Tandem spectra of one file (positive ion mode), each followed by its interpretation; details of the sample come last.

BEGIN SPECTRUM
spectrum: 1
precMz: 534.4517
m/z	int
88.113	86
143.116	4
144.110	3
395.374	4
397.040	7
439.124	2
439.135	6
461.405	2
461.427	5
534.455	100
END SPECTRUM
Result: Small ions: 88.113 C5H14N+. Ranked ion formulas (unconfirmed): C33H60NO4+, score 0.48. Eluted at 5.5 min.

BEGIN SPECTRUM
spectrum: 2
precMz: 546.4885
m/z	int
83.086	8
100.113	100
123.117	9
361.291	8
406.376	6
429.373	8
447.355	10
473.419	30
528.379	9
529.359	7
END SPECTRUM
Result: Small ions: 123.117 C9H15+, 100.113 C6H14N+, 83.086 C6H11+. Eluted at 5.5 min.

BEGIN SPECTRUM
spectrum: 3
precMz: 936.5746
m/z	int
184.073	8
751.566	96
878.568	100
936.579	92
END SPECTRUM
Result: Likely the lipid PS 48:12 (C54H82NO10P, [M+H]+). Eluted at 5.5 min.
Peak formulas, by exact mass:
- 184.073 C5H15NO4P+
- 878.568 C52H81NO8P+ (loss of C2H2O2)
- 936.579 precursor

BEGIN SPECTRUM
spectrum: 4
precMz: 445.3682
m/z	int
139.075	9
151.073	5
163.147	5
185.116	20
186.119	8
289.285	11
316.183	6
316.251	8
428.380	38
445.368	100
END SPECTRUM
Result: Ion formula probably C29H49O3+. The call may need more than this one scan. Eluted at 5.5 min.

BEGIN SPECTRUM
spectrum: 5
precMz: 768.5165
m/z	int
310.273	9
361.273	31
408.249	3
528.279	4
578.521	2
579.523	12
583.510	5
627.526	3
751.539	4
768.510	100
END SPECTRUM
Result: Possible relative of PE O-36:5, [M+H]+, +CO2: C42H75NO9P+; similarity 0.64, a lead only. Eluted at 5.5 min.

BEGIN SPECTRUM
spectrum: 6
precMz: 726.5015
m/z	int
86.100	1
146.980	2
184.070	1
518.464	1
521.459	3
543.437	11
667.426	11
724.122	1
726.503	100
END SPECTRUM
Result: Composition C38H74NNaO8P+; not identified further. Likely class: Glycerophospholipids. Eluted at 5.5 min.
Peak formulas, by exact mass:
- 521.459 C33H61O4+
- 726.503 precursor

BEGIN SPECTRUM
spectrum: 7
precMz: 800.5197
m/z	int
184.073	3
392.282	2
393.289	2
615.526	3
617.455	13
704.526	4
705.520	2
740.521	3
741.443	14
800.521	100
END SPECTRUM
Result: A weak lead: PC 36:6, C44H76NO8P, [M+Na]+. Eluted at 5.6 min.
Peak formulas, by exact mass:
- 741.443 C41H67NaO8P+ (loss of C3H9N)
- 800.521 precursor

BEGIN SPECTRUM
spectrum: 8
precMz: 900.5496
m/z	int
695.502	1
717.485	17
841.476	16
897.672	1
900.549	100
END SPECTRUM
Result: Likely the lipid PC 44:12 (C52H80NO8P, [M+Na]+). Another ion of the same compound would help confirm this. Eluted at 5.6 min.
Peak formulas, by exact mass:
- 841.476 C49H71NaO8P+ (loss of C3H9N)
- 900.549 precursor

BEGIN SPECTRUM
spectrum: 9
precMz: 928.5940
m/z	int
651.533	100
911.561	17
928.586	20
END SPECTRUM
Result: A weak lead: PI 40:6, C49H83O13P, [M+NH4]+. Eluted at 5.6 min.
Peak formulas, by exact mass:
- 911.561 C49H84O13P+ (loss of NH3)
- 928.586 precursor

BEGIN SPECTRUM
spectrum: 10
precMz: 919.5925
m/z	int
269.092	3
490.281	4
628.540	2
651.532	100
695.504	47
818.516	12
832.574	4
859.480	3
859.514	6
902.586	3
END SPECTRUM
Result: Ion formula probably C54H84N2O8P+. Another ion of the same compound would help confirm this. Eluted at 5.7 min.

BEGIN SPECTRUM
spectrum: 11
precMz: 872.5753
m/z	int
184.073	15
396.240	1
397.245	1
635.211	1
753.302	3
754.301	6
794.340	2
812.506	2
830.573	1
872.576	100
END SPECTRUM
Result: Likely the lipid PC 42:9;O (C50H82NO9P, [M+H]+). This scan alone may not settle the call. Eluted at 5.9 min.
Peak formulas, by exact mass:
- 184.073 C5H15NO4P+
- 396.240 C21H34NO6+
- 830.573 C48H81NO8P+ (loss of C2H2O)
- 872.576 precursor

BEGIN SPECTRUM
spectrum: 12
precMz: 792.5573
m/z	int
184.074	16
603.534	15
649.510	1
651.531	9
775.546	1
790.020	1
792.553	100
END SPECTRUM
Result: Ion formula probably C45H79NO8P+. This scan alone may not settle the call. Eluted at 5.9 min.
Peak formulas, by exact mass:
- 184.074 C5H15NO4P+
- 603.534 C39H71O4+ (loss of C6H8NO4P)
- 792.553 precursor

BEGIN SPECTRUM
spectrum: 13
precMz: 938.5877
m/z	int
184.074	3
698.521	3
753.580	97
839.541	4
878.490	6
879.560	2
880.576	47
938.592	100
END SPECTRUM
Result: Composition C54H85NO10P+; not identified further. Eluted at 5.9 min.

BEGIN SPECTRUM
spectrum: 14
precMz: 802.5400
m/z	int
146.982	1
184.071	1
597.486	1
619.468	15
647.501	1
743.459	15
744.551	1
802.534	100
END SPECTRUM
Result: Likely the lipid PC 36:5 (C44H78NO8P, [M+Na]+). Eluted at 5.9 min.
Peak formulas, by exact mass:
- 743.459 C41H69NaO8P+ (loss of C3H9N)
- 802.534 precursor

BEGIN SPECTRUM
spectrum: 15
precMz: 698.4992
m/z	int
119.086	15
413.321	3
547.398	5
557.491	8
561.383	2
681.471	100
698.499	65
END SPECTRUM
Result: Ion formula probably C42H68NO7+. Eluted at 6.1 min.
Peak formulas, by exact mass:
- 119.086 C9H11+
- 547.398 C33H55O6+ (loss of C9H13NO)
- 557.491 C37H65O3+ (loss of C5H3NO4)
- 681.471 C42H65O7+ (loss of NH3)
- 698.499 precursor
Candidates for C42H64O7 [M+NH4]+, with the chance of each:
- CCCCCCCCCCCCCCCCCC(=O)OCC(O)C1OC(c2ccc(C)c(C)c2)OC2COC(c3ccc(C)c(C)c3)OC21, p=0.14
- none of these, p=0.86

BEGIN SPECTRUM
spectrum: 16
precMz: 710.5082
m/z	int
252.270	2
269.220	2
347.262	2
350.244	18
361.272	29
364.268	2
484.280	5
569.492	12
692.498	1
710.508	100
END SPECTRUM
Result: Ion formula probably C40H73NO7P+. Eluted at 6.3 min.
Peak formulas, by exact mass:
- 252.270 C17H34N+
- 350.244 C17H37NO4P+
- 361.272 C23H37O3+
- 484.280 C25H43NO6P+
- 569.492 C38H65O3+ (loss of C2H8NO4P)
- 692.498 C40H71NO6P+ (loss of H2O)
- 710.508 precursor

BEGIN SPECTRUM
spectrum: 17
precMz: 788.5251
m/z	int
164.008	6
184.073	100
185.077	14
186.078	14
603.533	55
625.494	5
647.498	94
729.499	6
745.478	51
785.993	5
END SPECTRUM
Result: Ion formula probably C43H76NNaO8P+. Eluted at 6.5 min.
Peak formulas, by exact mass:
- 164.008 C2H8NNaO4P+
- 745.478 C41H71NaO8P+ (loss of C2H5N)

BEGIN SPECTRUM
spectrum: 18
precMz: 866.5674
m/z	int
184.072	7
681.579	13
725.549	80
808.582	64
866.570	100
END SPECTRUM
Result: Composition C51H81NO8P+; not identified further. Eluted at 6.5 min.

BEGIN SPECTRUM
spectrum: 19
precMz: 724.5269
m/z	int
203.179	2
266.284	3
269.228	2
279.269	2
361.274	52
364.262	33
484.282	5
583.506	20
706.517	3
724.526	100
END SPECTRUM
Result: A weak lead: PE O-36:5, C41H74NO7P, [M+H]+. Eluted at 6.6 min.
Peak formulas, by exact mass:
- 203.179 C15H23+
- 266.284 C18H36N+
- 279.269 C19H35O+
- 361.274 C23H37O3+
- 484.282 C25H43NO6P+
- 583.506 C39H67O3+ (loss of C2H8NO4P)
- 706.517 C41H73NO6P+ (loss of H2O)
- 724.526 precursor

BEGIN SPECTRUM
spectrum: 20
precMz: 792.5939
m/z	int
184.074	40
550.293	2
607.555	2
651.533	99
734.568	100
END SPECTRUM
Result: Ion formula probably C46H83NO7P+. Likely class: Glycerophospholipids. Eluted at 6.6 min.
Peak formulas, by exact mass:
- 184.074 C5H15NO4P+

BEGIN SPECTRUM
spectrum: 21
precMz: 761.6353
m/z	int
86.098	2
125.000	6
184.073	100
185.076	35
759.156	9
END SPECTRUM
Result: A weak lead: SM 37:2;O2, C42H83N2O6P, [M+NH4]+. The selected precursor is its M+1 isotope peak. Eluted at 6.7 min.

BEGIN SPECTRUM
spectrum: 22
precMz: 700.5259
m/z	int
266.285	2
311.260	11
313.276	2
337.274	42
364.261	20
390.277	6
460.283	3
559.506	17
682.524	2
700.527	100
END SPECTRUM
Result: A weak lead: PE O-34:3, C39H74NO7P, [M+H]+. Eluted at 6.7 min.
Peak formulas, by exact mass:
- 266.285 C18H36N+
- 311.260 C19H35O3+
- 337.274 C21H37O3+
- 364.261 C18H39NO4P+
- 390.277 C20H41NO4P+
- 460.283 C23H43NO6P+
- 559.506 C37H67O3+ (loss of C2H8NO4P)
- 700.527 precursor

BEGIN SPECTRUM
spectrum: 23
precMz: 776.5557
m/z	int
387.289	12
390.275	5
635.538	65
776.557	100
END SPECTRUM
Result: Composition C45H79NO7P+; not identified further. Eluted at 6.8 min.

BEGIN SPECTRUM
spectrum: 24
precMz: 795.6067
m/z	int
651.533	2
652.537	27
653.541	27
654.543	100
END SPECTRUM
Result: A weak lead: PC O-38:5, C46H84NO7P, [M+H]+. The selected precursor is its M+1 isotope peak. Eluted at 6.9 min.

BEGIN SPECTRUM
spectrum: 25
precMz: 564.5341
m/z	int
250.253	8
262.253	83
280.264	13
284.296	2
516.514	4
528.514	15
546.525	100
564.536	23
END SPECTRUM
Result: A weak lead: Cer 36:2;O2, C36H69NO3, [M+H]+. Eluted at 6.9 min.
Peak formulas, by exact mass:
- 250.253 C17H32N+
- 262.253 C18H32N+
- 280.264 C18H34NO+
- 528.514 C36H66NO+ (loss of 2 H2O)
- 546.525 C36H68NO2+ (loss of H2O)
- 564.536 precursor

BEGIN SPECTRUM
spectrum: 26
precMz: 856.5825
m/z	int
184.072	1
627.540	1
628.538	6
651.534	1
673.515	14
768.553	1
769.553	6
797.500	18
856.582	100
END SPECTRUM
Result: Ion formula probably C48H84NNaO8P+. Likely class: Glycerophospholipids. Eluted at 7.0 min.
Peak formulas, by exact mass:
- 627.540 C41H71O4+
- 628.538 C35H76NNaO4P+
- 856.582 precursor

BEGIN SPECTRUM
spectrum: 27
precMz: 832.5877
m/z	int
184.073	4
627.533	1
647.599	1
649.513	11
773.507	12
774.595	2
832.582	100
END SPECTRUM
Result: C46H84NNaO8P+; most likely C46H84NO8P as [M+Na]+. No structure assigned. Eluted at 7.1 min.
Peak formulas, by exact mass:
- 773.507 C43H75NaO8P+ (loss of C3H9N)
- 832.582 precursor

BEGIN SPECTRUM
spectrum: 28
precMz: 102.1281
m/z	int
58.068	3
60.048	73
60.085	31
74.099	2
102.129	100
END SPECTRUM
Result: Ion formula probably C6H16N+. Eluted at 7.1 min.

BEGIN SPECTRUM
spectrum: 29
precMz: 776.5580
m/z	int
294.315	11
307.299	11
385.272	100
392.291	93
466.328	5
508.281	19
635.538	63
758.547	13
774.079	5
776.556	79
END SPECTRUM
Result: A weak lead: PE O-40:7, C45H78NO7P, [M+H]+. Eluted at 7.1 min.
Peak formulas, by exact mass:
- 294.315 C20H40N+
- 307.299 C21H39O+
- 392.291 C20H43NO4P+
- 466.328 C23H49NO6P+
- 508.281 C27H43NO6P+
- 758.547 C45H77NO6P+ (loss of H2O)
- 776.556 precursor

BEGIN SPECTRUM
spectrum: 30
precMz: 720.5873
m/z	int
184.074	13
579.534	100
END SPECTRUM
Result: A weak lead: PC O-32:0, C40H82NO7P, [M+H]+. This scan alone may not settle the call. Eluted at 7.2 min.
Peak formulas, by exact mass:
- 184.074 C5H15NO4P+
- 579.534 C37H71O4+ (loss of C3H12NO3P)

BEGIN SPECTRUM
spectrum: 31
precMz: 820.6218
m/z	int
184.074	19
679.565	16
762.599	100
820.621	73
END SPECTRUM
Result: Ion formula probably C48H87NO7P+. This scan alone may not settle the call. Eluted at 7.3 min.

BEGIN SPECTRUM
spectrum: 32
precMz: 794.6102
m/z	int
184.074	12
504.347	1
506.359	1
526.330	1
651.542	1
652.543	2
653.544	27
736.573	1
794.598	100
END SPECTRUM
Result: Likely the lipid PC O-38:5 (C46H84NO7P, [M+H]+). Eluted at 7.3 min.
Peak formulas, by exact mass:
- 184.074 C5H15NO4P+
- 652.543 C39H75NO4P+ (loss of C7H10O3)
- 794.598 precursor

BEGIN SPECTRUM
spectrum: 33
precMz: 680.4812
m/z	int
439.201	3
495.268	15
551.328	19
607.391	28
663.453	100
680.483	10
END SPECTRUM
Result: [M+NH4]+ of C42H63O4P; probably Tris(2,4-di-tert-butylphenyl)phosphate, CC(C)(C)c1ccc(OP(=O)(Oc2ccc(C(C)(C)C)cc2C(C)(C)C)Oc2ccc(C(C)(C)C)cc2C(C)(C)C)c(C(C)(C)C)c1 or a near isomer. Likely class: Organic phosphoric acids and derivatives. Eluted at 7.5 min.
Peak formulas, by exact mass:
- 495.268 C30H40O4P+ (loss of C12H27N)
- 551.328 C34H48O4P+ (loss of C8H19N)
- 607.391 C38H56O4P+ (loss of C4H11N)
- 663.453 C42H64O4P+ (loss of NH3)
- 680.483 precursor
Candidates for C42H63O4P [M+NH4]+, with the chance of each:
- Tris(2,4-di-tert-butylphenyl)phosphate, CC(C)(C)c1ccc(OP(=O)(Oc2ccc(C(C)(C)C)cc2C(C)(C)C)Oc2ccc(C(C)(C)C)cc2C(C)(C)C)c(C(C)(C)C)c1, p=0.36
- tris(3,5-ditert-butylphenyl) phosphate, CC(C)(C)c1cc(OP(=O)(Oc2cc(C(C)(C)C)cc(C(C)(C)C)c2)Oc2cc(C(C)(C)C)cc(C(C)(C)C)c2)cc(C(C)(C)C)c1, p=0.04
- none of these, p=0.60

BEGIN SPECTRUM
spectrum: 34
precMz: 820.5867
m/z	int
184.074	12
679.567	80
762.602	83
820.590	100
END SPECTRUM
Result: Ion formula probably C47H83NO8P+. Likely class: Glycerophospholipids. Eluted at 7.5 min.
Peak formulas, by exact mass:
- 184.074 C5H15NO4P+
- 679.567 C45H75O4+ (loss of C2H8NO4P)
- 820.590 precursor

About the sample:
Source: Mus musculus
Sample metadata: material: retina; genotype: db/m; health: control; enos background: +/+
Project: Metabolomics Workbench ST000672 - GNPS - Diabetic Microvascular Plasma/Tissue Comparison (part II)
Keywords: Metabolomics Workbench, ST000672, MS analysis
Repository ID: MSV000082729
